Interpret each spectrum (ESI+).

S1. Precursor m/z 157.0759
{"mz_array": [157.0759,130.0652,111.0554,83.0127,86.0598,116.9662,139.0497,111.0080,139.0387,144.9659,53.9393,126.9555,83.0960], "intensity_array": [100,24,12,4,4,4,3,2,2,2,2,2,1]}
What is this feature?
Best ion formula, uncertain: C10H9N2+. May be an in-source fragment. It comes off at 399 s.

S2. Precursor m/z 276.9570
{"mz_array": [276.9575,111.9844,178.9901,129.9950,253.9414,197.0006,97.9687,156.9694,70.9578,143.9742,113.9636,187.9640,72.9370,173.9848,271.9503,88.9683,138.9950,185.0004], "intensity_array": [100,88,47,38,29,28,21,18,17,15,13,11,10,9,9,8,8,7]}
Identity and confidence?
Likely inorganic or metal-containing ion. Estimated probability 0.80. It comes off at 401 s.

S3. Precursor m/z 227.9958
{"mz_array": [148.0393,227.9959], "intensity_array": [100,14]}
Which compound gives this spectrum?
Likely formula C8H5NO5S ([M+H]+, ion C8H6NO5S+). Estimated probability 0.85. It comes off at 404 s.
Annotated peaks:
  227.9959 C8H6NO5S+ (precursor)
  148.0393 C8H6NO2+ (SO3 lost)

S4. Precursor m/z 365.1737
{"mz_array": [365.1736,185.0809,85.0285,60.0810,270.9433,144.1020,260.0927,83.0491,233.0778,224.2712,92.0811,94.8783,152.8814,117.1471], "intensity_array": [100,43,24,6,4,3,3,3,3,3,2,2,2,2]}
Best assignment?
Likely formula C15H28N2O6S ([M+H]+, ion C15H29N2O6S+). Estimated probability 0.70. It comes off at 405 s.
Ranked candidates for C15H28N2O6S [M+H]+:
  0.12 CC(SCC(N)C(=O)O)C(C)C(=O)OC(CC(=O)[O-])C[N+](C)(C)C (in silico)
  0.88 none of these
Annotated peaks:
  365.1736 C15H29N2O6S+ (precursor)
  185.0809 C9H13O4+
  144.1020 C7H14NO2+
  85.0285 C4H5O2+
  83.0491 C5H7O+
  60.0810 C3H10N+

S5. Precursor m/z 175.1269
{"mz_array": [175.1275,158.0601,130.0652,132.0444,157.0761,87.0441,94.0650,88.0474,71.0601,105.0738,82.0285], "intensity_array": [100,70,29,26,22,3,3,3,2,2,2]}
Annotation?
Best ion formula, uncertain: C7H16N3O2+. The selected precursor is its M+1 isotope peak. It comes off at 405 s.

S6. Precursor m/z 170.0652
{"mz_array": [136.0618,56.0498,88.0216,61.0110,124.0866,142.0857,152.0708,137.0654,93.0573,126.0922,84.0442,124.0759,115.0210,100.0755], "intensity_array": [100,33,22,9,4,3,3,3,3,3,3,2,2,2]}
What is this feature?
Small ions: 56.0498 C3H6N+. No confident formula. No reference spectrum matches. It comes off at 406 s.

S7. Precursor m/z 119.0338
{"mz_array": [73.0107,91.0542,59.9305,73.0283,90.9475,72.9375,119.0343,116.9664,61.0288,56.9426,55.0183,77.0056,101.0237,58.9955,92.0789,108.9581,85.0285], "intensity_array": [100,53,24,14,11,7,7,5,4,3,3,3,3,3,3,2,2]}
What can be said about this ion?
Likely formula C4H6O4 ([M+H]+, ion C4H7O4+). Some main peaks are unassigned, so the spectrum may be mixed. It comes off at 407 s.

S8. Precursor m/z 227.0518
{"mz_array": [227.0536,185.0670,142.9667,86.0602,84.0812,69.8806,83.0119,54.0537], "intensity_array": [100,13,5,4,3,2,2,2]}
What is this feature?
No confident formula. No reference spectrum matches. It comes off at 407 s.

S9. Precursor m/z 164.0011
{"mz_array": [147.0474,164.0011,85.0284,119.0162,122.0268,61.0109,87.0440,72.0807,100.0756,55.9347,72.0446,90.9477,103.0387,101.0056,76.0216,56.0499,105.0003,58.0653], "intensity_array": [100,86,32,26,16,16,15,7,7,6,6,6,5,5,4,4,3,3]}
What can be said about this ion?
Small ions: 85.0284 C4H5O2+, 72.0446 C3H6NO+. No confident formula. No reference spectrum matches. It comes off at 410 s.

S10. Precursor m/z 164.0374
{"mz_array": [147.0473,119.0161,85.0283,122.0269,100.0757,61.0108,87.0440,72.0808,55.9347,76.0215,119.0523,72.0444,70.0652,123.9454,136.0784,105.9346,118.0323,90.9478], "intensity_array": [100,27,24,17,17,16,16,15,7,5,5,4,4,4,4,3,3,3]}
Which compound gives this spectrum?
Best ion formula, uncertain: C5H10NO3S+. Estimated probability 0.86. It comes off at 413 s.
Annotated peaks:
  122.0269 C3H8NO2S+ (C2H2O lost)
  119.0161 C4H7O2S+ (CH3NO lost)
  100.0757 C5H10NO+ (O2S lost)
  87.0440 C4H7O2+ (CH3NOS lost)
  85.0283 C4H5O2+ (CH5NOS lost)
  76.0215 C2H6NS+ (C3H4O3 lost)
  72.0808 C4H10N+ (CO3S lost)
  72.0444 C3H6NO+ (C2H4O2S lost)
  70.0652 C4H8N+ (CH2O3S lost)
  61.0108 C2H5S+

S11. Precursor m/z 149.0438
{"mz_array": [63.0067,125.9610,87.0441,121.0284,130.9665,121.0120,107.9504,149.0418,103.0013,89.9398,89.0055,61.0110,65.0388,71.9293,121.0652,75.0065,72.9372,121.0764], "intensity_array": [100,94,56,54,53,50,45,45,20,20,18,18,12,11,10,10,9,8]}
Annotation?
Losses from the precursor: C2H4 to 121.0120, C2H6O to 103.0013. Small ions: 87.0441 C4H7O2+, 65.0388 C5H5+. No confident formula. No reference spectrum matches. It comes off at 419 s.

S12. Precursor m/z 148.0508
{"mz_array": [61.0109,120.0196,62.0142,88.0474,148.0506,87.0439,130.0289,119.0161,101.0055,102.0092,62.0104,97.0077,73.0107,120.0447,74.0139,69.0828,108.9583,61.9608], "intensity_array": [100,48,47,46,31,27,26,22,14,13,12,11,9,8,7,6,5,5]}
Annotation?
Best ion formula, uncertain: C6H11O2S+. The selected precursor is its M+1 isotope peak. Estimated probability 0.88. It comes off at 420 s.

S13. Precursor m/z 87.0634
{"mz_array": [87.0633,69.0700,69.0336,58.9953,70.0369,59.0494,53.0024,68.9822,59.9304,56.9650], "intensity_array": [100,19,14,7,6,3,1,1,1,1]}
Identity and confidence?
No confident formula. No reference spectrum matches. It comes off at 421 s.

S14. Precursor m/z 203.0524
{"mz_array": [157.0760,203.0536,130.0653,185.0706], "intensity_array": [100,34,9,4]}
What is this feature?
Small ions: 157.0760 C10H9N2+, 130.0653 C9H8N+. No confident formula. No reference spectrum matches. It comes off at 423 s.

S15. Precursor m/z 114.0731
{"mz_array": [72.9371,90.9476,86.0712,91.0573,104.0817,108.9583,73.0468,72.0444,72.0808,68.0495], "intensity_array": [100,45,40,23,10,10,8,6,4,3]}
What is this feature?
No confident formula. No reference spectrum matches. It comes off at 424 s.

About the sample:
Source: Homo sapiens
Method: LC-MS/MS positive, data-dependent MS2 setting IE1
Material: urine
Treatment: nonsmokers
Project: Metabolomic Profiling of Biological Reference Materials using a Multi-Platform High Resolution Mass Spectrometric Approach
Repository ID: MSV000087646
